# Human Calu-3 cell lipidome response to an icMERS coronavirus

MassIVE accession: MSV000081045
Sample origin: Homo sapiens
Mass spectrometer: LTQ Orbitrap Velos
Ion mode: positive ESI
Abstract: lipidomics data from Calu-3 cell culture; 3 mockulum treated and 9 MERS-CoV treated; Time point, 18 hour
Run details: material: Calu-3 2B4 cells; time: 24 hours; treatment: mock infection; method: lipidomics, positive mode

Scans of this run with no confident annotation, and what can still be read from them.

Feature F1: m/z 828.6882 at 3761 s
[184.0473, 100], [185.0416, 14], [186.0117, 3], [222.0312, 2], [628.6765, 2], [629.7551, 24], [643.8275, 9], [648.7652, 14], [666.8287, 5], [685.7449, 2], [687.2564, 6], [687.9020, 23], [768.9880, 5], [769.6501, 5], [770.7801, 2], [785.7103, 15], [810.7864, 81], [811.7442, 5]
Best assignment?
Ion formula probably C48H94NO9+. This scan alone may not settle the call. Some main peaks are unassigned, so the spectrum may be mixed.

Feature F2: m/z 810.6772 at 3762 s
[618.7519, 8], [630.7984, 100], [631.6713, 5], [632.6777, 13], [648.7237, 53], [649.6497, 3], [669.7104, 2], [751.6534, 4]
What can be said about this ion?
Ion formula probably C48H92NO8+. Some main peaks are unassigned, so the spectrum may be mixed.

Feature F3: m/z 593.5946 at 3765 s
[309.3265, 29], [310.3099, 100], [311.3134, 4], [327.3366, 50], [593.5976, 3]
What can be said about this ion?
[M+H]+ of C38H76N2O2; probably CCCCCCCCCCCCCCCCCC(=O)NCCNC(=O)CCCCCCCCCCCCCCCCC or a near isomer. Likely class: Fatty Acyls. (p = 0.75).
Peak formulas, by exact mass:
309.3265: C20H41N2+
310.3099: C20H40NO+
327.3366: C20H43N2O+
593.5976: C38H77N2O2+ (precursor)
Candidates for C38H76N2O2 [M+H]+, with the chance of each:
CCCCCCCCCCCCCCCCCC(=O)NCCNC(=O)CCCCCCCCCCCCCCCCC: 0.75
none of these: 0.25

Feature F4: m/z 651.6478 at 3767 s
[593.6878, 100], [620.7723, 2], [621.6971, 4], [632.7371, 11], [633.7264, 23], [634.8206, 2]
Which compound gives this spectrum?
Reads as inorganic or metal-containing ion. (p = 0.80)

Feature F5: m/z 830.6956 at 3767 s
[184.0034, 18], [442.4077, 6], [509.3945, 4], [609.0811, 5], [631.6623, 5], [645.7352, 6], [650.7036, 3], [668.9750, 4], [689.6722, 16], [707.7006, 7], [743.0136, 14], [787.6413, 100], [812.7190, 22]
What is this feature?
Tentatively the lipid PC O-40:1 (C48H96NO7P, [M+H]+). This scan alone may not settle the call. (p = 0.69)

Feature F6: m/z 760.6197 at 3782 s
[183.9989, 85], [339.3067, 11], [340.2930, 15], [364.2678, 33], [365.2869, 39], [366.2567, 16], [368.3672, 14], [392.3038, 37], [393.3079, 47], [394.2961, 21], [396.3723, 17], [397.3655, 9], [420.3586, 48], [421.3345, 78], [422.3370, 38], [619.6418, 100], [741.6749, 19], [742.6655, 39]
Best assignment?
Ion formula probably C43H87NO7P+. This scan alone may not settle the call.

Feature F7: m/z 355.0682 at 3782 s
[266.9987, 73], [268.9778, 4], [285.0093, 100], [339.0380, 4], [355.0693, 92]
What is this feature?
Reads as siloxane background ion. (p = 0.95)

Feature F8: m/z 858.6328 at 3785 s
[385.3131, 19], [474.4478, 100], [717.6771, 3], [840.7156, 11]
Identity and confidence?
Ion formula C51H89NO7P+; adduct and structure open. This scan alone may not settle the call.

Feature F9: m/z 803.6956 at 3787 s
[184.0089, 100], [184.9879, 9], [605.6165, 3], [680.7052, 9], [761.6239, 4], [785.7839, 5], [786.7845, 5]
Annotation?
Ion formula C46H96N2O6P+; adduct and structure open. This scan alone may not settle the call.

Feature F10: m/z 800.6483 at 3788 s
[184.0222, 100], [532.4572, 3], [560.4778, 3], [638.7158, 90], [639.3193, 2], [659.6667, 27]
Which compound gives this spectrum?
Ion formula probably C46H91NO7P+. This scan alone may not settle the call.

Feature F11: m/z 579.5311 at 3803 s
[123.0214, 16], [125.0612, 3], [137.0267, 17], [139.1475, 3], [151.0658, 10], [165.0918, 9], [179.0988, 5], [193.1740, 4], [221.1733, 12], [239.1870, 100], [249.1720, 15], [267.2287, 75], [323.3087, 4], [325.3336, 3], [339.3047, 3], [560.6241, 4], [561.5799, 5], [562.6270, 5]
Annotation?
Ion formula C37H71O4+; adduct and structure open. This scan alone may not settle the call.

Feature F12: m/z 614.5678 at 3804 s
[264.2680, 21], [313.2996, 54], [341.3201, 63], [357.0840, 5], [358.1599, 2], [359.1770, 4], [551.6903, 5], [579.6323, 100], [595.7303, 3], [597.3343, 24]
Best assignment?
Ion formula probably C37H76NO5+. This scan alone may not settle the call. Some main peaks are unassigned, so the spectrum may be mixed.

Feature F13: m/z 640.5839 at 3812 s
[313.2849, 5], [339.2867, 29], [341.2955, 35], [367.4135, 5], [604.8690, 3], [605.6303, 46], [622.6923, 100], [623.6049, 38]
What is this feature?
Ion formula probably C39H78NO5+. Some main peaks are unassigned, so the spectrum may be mixed.

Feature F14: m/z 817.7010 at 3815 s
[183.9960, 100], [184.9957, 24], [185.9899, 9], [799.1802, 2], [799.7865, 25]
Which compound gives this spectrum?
Ion formula probably C47H96N2O6P+. What was isolated is the M+2 isotope of that ion.

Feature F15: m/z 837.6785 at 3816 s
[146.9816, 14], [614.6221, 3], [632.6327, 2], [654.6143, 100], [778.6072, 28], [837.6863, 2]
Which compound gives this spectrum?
Likely the lipid SM 42:1;O2 (C47H95N2O6P, [M+Na]+). (p = 0.83).
Peak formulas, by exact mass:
146.9816: C2H5NaO4P+
654.6143: C42H81NNaO2+
778.6072: C44H86NNaO6P+ (C3H9N lost)
837.6863: C47H95N2NaO6P+ (precursor)
